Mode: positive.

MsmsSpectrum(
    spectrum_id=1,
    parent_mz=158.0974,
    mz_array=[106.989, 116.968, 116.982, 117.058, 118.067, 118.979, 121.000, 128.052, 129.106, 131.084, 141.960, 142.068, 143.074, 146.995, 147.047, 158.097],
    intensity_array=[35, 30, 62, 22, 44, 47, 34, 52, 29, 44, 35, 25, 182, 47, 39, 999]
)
Best ion formula, uncertain: C11H12N+. A better scan would help confirm this. RT = 100 s

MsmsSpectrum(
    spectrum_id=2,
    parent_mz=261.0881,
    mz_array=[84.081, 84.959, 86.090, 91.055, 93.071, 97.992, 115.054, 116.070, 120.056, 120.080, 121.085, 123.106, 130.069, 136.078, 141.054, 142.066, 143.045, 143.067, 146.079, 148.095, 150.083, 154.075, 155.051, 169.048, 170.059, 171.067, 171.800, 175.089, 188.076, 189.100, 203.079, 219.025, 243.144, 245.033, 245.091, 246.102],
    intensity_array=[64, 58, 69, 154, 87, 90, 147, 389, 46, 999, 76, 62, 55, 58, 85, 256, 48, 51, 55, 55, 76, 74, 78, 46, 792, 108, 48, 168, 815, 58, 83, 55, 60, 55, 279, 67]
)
Precursor loses C3H2O3 to 175.089. Small ions: 142.066 C10H8N+, 116.070 C5H10NO2+, 91.055 C7H7+. RT = 109 s

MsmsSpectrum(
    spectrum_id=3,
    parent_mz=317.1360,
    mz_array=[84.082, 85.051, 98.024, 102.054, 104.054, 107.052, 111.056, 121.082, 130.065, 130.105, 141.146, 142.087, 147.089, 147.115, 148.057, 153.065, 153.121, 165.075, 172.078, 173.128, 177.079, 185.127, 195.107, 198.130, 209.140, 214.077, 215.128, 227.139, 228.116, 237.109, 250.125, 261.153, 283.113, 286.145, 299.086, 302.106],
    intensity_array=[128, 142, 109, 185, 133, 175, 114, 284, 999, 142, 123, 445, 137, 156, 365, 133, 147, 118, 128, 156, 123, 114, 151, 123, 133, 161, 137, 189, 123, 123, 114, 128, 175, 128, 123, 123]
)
Best ion formula, uncertain: C13H21N2O7+. A better scan would help confirm this. RT = 113 s

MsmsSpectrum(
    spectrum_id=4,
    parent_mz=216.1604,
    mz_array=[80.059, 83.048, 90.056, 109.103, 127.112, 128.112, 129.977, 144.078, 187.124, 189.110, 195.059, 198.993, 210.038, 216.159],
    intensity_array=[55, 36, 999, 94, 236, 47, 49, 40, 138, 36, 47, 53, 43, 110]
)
Small ions: 90.056 C3H8NO2+. Ranked ion formulas (unconfirmed): C11H22NO3+ (score 0.34, explains 38%). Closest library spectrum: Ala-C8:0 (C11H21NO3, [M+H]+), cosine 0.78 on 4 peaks; too weak to name it. RT = 188 s

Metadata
Study organism: Homo sapiens
Mass spectrometer: maXis
Material: culture supernatant
Method: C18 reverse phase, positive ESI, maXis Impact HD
Medium: reinforced clostridial medium
Setting: aerobic
Extract: SPE, 100% methanol elution
Study: HMP cultures full set
Tags: bacteria, cultures, gut
Accession: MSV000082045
